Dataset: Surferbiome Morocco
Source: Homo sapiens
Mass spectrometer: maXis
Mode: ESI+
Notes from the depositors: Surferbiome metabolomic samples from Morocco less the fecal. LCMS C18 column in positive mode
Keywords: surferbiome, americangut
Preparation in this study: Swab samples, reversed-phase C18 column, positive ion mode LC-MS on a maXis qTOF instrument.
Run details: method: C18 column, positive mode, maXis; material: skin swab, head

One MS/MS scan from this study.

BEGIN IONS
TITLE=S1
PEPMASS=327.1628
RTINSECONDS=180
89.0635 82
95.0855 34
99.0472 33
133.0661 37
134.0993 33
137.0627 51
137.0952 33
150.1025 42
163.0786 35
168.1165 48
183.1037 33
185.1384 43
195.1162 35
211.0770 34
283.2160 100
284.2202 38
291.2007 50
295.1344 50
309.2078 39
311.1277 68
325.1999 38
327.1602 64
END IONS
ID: Composition C20H23O4+; not identified further. A better scan would help confirm this. Much of the strong signal is not assigned to this ion.
